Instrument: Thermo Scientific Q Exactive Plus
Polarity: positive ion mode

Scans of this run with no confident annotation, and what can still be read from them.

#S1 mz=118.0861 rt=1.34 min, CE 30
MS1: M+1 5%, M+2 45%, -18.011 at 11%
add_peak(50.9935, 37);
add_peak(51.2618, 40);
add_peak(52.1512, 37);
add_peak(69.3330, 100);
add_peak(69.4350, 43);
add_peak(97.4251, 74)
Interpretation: Best ion formula, uncertain: C5H12NO2+. May be an in-source fragment. Some main peaks are unassigned, so the spectrum may be mixed.

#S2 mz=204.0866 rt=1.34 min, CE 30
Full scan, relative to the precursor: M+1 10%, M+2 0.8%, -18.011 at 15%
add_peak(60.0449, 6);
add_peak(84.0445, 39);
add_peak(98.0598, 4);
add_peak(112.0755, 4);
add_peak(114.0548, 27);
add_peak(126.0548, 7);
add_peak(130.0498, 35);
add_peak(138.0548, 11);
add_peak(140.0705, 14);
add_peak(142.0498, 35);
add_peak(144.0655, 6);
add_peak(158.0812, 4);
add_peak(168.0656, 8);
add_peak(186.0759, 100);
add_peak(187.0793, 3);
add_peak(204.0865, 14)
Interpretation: Likely formula C8H13NO5 ([M+H]+, ion C8H14NO5+). Class: Carboxylic acids and derivatives. Estimated probability 0.85.
Annotated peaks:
m/z 60.0449 C2H6NO+
m/z 84.0445 C4H6NO+
m/z 112.0755 C6H10NO+ (loss of C2H4O4)
m/z 114.0548 C5H8NO2+ (loss of C3H6O3)
m/z 126.0548 C6H8NO2+ (loss of C2H6O3)
m/z 130.0498 C5H8NO3+ (loss of C3H6O2)
m/z 138.0548 C7H8NO2+ (loss of CH6O3)
m/z 140.0705 C7H10NO2+ (loss of CH2O2 + H2O)
m/z 142.0498 C6H8NO3+ (loss of C2H6O2)
m/z 144.0655 C6H10NO3+ (loss of C2H4O2)
m/z 168.0656 C8H10NO3+ (loss of 2 H2O)
m/z 186.0759 C8H12NO4+ (loss of H2O)
m/z 204.0865 C8H14NO5+ precursor

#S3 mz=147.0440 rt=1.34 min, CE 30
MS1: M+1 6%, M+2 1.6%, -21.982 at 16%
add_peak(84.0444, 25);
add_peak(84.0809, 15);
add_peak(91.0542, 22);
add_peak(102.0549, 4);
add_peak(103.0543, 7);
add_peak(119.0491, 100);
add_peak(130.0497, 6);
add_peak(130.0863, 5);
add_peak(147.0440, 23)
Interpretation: Losses from the precursor: CO to 119.0491. Small ions: 103.0543 C8H7+, 91.0542 C7H7+, 84.0809 C5H10N+, 84.0444 C4H6NO+. Often a marker: 91.0542 (benzyl or tropylium), 84.0809 (lysine or pipecolate immonium), 84.0444 (glutamate or glutamine fragment); isomers are possible. No confident formula. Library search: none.

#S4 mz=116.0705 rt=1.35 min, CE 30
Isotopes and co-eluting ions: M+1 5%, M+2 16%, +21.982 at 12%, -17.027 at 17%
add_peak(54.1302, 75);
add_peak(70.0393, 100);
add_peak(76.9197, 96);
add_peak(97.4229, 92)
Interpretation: Ion formula C5H10NO2+; adduct and structure open. May be an in-source fragment. Some main peaks are unassigned, so the spectrum may be mixed.

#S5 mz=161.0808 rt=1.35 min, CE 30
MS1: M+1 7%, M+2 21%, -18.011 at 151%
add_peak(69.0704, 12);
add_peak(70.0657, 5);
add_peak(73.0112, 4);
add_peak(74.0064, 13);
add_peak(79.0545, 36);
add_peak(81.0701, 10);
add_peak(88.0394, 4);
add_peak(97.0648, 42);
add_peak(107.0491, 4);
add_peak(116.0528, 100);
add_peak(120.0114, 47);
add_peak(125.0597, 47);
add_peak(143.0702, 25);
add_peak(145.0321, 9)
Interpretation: Likely formula C7H12O4 ([M+H]+, ion C7H13O4+). This scan alone may not settle the call. Estimated probability 0.85.
Structure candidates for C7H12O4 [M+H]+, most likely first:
3,4-dihydroxycyclohexane-1-carboxylic acid, O=C(O)C1CCC(O)C(O)C1 14%
something else 86%
Annotated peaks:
m/z 69.0704 C5H9+ (loss of C2H4O4)
m/z 79.0545 C6H7+ (loss of CH6O4)
m/z 81.0701 C6H9+ (loss of CH4O4)
m/z 97.0648 C6H9O+ (loss of CH2O2 + H2O)
m/z 125.0597 C7H9O2+ (loss of 2 H2O)
m/z 143.0702 C7H11O3+ (loss of H2O)

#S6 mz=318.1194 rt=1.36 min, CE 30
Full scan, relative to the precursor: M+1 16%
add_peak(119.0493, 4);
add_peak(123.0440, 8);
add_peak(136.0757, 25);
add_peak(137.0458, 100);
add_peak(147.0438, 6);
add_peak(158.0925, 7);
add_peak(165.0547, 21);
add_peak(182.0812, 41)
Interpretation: Candidate ion formulas, none certain: C14H16N5O4+ 0.81. Top candidate: [M+H]+ of C14H15N5O4. Assuming C14H16N5O4+: fragments: 182.0812 C9H12NO3+, 165.0547 C9H9O3+, 158.0925 C6H12N3O2+, 147.0438 C9H7O2+, 137.0458 C5H5N4O+, 136.0757 C8H10NO+, 123.0440 C7H7O2+, 119.0493 C8H7O+. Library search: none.

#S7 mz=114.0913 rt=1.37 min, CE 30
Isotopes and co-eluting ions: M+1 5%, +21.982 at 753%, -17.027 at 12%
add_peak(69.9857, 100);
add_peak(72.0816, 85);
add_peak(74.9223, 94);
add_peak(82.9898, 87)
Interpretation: Ion formula C6H12NO+; adduct and structure open. Some main peaks are unassigned, so the spectrum may be mixed.

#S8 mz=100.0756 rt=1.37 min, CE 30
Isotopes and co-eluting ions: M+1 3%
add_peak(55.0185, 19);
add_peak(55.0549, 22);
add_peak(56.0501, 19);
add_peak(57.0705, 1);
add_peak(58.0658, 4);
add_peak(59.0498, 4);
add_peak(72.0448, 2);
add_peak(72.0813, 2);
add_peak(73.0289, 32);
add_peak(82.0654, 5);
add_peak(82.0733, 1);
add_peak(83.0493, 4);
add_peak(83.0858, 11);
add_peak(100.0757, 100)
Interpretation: Ion formula C5H10NO+; adduct and structure open. Estimated probability 1.00.
Structure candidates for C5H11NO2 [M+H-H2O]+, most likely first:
5-aminopentanoate, NCCCCC(=O)O 12%
something else 88%
Annotated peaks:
m/z 55.0185 C3H3O+ (loss of C2H7N)
m/z 55.0549 C4H7+ (loss of CH3NO)
m/z 56.0501 C3H6N+ (loss of C2H4O)
m/z 58.0658 C3H8N+ (loss of C2H2O)
m/z 59.0498 C3H7O+ (loss of C2H3N)
m/z 72.0448 C3H6NO+ (loss of C2H4)
m/z 72.0813 C4H10N+ (loss of CO)
m/z 82.0654 C5H8N+ (loss of H2O)
m/z 83.0493 C5H7O+ (loss of NH3)
m/z 100.0757 C5H10NO+ precursor

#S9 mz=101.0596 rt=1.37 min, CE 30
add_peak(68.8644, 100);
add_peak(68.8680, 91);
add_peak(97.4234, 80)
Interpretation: Best ion formula, uncertain: C5H9O2+. This scan alone may not settle the call. Some main peaks are unassigned, so the spectrum may be mixed. The spectrum may be mixed.

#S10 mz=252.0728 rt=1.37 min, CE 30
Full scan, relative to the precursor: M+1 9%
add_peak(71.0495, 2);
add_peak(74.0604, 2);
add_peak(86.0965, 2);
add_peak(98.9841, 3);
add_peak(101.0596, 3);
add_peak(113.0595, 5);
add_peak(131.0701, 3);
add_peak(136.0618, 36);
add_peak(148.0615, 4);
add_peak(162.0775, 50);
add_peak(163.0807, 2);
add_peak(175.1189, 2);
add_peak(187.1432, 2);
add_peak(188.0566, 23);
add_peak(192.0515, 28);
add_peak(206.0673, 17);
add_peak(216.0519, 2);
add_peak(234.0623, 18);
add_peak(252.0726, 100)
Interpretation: Tentatively 2-(9H-purin-6-ylamino)butanedioic acid, O=C(O)CC(Nc1ncnc2[nH]cnc12)C(=O)O (C9H9N5O4, [M+H]+). Estimated probability 0.69.
Structure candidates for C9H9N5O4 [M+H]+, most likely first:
2-(9H-purin-6-ylamino)butanedioic acid, O=C(O)CC(Nc1ncnc2[nH]cnc12)C(=O)O 69%
something else 31%
Annotated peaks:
m/z 71.0495 C4H7O+
m/z 113.0595 C6H9O2+
m/z 136.0618 C5H6N5+
m/z 148.0615 C6H6N5+
m/z 162.0775 C7H8N5+ (loss of C2H2O4)
m/z 188.0566 C8H6N5O+ (loss of CH2O2 + H2O)
m/z 192.0515 C7H6N5O2+ (loss of C2H4O2)
m/z 206.0673 C8H8N5O2+ (loss of CH2O2)
m/z 234.0623 C9H8N5O3+ (loss of H2O)
m/z 252.0726 C9H10N5O4+ precursor

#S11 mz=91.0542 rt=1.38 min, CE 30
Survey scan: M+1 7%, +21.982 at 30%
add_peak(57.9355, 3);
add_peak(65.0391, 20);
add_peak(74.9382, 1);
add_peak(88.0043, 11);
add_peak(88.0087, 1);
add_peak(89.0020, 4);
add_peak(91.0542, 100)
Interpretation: Best ion formula, uncertain: C7H7+. Estimated probability 0.87.
Annotated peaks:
m/z 65.0391 C5H5+ (loss of C2H2)
m/z 91.0542 C7H7+ precursor

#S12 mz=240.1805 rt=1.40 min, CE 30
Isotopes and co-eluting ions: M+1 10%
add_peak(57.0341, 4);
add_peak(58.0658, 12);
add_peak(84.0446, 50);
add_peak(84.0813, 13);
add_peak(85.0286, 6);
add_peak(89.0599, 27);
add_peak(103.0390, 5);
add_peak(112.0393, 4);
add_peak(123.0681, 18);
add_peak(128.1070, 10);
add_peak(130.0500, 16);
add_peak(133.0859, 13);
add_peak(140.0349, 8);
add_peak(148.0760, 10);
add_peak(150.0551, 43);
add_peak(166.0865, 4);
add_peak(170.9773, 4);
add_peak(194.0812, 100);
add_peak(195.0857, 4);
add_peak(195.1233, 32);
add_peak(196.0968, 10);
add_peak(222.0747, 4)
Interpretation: Best ion formula, uncertain: C10H26NO5+. This spectrum alone may not be enough to confirm it.

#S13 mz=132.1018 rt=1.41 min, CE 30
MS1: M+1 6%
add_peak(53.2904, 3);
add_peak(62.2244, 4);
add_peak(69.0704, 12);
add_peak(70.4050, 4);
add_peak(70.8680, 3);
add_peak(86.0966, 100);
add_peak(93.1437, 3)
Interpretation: [M+H]+ of C6H13NO2; a weak lead is Isoleucine, CCC(C)C(N)C(=O)O or something close to it. Class: Carboxylic acids and derivatives. Estimated probability 0.53.
Structure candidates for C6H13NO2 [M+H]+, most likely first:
Isoleucine, CCC(C)C(N)C(=O)O 53%
Leucine, CC(C)CC(N)C(=O)O 9%
Norleucine, CCCCC(N)C(=O)O 3%
something else 35%
Annotated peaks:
m/z 69.0704 C5H9+ (loss of CH5NO2)
m/z 86.0966 C5H12N+ (loss of CH2O2)

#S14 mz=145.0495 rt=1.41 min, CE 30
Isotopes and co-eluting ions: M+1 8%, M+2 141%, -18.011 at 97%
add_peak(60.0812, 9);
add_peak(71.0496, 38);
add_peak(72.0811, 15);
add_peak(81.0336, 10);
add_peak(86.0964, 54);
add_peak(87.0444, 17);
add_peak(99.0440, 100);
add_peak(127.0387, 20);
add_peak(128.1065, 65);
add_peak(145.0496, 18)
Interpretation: Losses from the precursor: H2O to 127.0387, CH2O2 to 99.0440, C2H2O3 to 71.0496. Small ions: 127.0387 C6H7O3+, 99.0440 C5H7O2+, 87.0444 C4H7O2+, 81.0336 C5H5O+, 71.0496 C4H7O+. No confident formula. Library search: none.

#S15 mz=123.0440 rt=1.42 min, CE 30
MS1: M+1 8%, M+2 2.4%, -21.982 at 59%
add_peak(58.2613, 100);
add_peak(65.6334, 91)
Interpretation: Ion formula C7H7O2+; adduct and structure open. May be an in-source fragment. Some main peaks are unassigned, so the spectrum may be mixed.

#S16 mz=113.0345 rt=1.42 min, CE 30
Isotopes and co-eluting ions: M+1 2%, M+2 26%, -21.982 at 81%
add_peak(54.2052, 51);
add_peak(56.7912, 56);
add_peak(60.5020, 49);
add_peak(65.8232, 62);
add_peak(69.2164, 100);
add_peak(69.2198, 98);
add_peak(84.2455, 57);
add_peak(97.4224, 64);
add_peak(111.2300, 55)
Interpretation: Ion formula C4H5N2O2+; adduct and structure open. This scan alone may not settle the call. Some main peaks are unassigned, so the spectrum may be mixed.

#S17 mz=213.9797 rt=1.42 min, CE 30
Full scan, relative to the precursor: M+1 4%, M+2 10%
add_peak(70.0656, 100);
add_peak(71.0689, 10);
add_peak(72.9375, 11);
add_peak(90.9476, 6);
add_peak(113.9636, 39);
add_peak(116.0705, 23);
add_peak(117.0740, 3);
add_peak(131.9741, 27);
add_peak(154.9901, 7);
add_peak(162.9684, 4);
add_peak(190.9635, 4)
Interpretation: Likely inorganic or metal-containing ion. Estimated probability 0.80.

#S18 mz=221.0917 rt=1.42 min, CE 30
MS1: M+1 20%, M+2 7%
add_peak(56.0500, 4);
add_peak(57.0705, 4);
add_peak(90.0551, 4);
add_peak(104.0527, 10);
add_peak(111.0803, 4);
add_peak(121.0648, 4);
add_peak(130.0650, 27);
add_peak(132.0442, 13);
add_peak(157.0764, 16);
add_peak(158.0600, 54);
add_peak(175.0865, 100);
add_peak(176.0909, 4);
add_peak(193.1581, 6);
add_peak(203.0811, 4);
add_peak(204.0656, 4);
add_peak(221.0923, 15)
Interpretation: Tentatively Oxindolylalanine, NC(CC1C(=O)Nc2ccccc21)C(=O)O (C11H12N2O3, [M+H]+). Estimated probability 0.62.
Structure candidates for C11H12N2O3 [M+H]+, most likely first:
Oxindolylalanine, NC(CC1C(=O)Nc2ccccc21)C(=O)O 62%
O=C(O)C1CC2c3ccccc3NOC2N1 4%
2-(3-amino-2-oxo-3,4-dihydro-1H-quinolin-4-yl)acetic acid, NC1C(=O)Nc2ccccc2C1CC(=O)O 4%
O=C(O)C1CC2(O)c3ccccc3NC2N1 3%
something else 27%
Annotated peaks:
m/z 56.0500 C3H6N+
m/z 90.0551 C3H8NO2+
m/z 111.0803 C7H11O+
m/z 130.0650 C9H8N+ (loss of C2H5NO3)
m/z 132.0442 C8H6NO+ (loss of C3H7NO2)
m/z 157.0764 C10H9N2+ (loss of CH2O2 + H2O)
m/z 158.0600 C10H8NO+ (loss of CH5NO2)
m/z 175.0865 C10H11N2O+ (loss of CH2O2)
m/z 204.0656 C11H10NO3+ (loss of NH3)
m/z 221.0923 C11H13N2O3+ precursor

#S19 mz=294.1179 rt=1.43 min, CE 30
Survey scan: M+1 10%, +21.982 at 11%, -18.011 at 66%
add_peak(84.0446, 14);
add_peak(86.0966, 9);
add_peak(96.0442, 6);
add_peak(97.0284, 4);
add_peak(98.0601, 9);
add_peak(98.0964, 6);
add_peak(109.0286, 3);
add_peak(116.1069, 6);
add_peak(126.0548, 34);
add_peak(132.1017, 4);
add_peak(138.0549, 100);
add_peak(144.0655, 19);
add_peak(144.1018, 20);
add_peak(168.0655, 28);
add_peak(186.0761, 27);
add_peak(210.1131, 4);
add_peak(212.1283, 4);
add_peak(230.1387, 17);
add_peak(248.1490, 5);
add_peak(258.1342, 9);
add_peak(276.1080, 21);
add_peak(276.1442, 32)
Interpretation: Tentatively N-Acetylmuramic Acid, CC(=O)NC1C(O)OC(CO)C(O)C1OC(C)C(=O)O (C11H19NO8, [M+H]+). Estimated probability 0.61.
Structure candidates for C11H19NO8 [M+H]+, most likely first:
N-Acetylmuramic Acid, CC(=O)NC1C(O)OC(CO)C(O)C1OC(C)C(=O)O 68%
something else 32%
Annotated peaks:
m/z 84.0446 C4H6NO+
m/z 86.0966 C5H12N+
m/z 96.0442 C5H6NO+
m/z 98.0601 C5H8NO+
m/z 98.0964 C6H12N+
m/z 116.1069 C6H14NO+
m/z 126.0548 C6H8NO2+
m/z 138.0549 C7H8NO2+
m/z 144.0655 C6H10NO3+
m/z 144.1018 C7H14NO2+
m/z 168.0655 C8H10NO3+
m/z 186.0761 C8H12NO4+
m/z 276.1080 C11H18NO7+ (loss of H2O)

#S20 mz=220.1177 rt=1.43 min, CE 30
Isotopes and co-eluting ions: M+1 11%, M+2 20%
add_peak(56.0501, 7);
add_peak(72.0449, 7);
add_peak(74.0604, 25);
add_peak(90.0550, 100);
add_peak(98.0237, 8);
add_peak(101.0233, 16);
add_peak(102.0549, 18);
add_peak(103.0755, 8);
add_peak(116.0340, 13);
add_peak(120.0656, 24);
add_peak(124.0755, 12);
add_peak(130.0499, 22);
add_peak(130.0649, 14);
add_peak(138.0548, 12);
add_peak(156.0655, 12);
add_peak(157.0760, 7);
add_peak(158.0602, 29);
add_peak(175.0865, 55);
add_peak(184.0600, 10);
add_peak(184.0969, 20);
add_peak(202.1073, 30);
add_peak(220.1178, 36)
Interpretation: Likely pantothenic acid, CC(C)(CO)C(O)C(=O)NCCC(=O)O (C9H17NO5, [M+H]+). Estimated probability 0.90.
Structure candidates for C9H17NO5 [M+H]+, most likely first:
pantothenic acid, CC(C)(CO)C(O)C(=O)NCCC(=O)O 90%
something else 10%
Annotated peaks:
m/z 56.0501 C3H6N+
m/z 72.0449 C3H6NO+
m/z 74.0604 C3H8NO+
m/z 90.0550 C3H8NO2+
m/z 98.0237 C4H4NO2+
m/z 101.0233 C4H5O3+
m/z 102.0549 C4H8NO2+
m/z 103.0755 C5H11O2+ (piece *C(O)C(C)(C)CO)
m/z 116.0340 C4H6NO3+ (piece *C(=O)NCCC(=O)O)
m/z 120.0656 C4H10NO3+
m/z 124.0755 C7H10NO+ (loss of C2H8O4)
m/z 130.0499 C5H8NO3+ (loss of C4H10O2)
m/z 130.0649 C9H8N+ (loss of H10O5)
m/z 138.0548 C7H8NO2+ (loss of C2H10O3)
m/z 156.0655 C7H10NO3+ (loss of C2H8O2)
m/z 184.0969 C9H14NO3+ (loss of 2 H2O)
m/z 202.1073 C9H16NO4+ (loss of H2O)
m/z 220.1178 C9H18NO5+ precursor

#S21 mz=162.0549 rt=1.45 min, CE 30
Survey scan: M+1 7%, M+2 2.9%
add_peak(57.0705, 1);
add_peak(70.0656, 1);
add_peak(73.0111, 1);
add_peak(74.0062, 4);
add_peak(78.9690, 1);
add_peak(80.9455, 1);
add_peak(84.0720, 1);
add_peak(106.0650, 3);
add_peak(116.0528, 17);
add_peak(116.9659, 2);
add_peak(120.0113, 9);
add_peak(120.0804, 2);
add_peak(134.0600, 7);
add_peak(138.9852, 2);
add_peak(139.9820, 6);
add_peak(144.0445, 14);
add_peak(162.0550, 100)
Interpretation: Likely formula C9H7NO2 ([M+H]+, ion C9H8NO2+).

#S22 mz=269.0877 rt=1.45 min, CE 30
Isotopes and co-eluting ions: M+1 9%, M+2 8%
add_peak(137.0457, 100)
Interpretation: Likely Inosine, O=c1nc[nH]c2c1ncn2C1OC(CO)C(O)C1O (C10H12N4O5, [M+H]+). Estimated probability 0.89.
Structure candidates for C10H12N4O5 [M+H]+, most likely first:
Inosine, O=c1nc[nH]c2c1ncn2C1OC(CO)C(O)C1O 89%
something else 11%
Annotated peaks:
m/z 137.0457 C5H5N4O+ (piece *n1cnc2c(=O)nc[nH]c21)
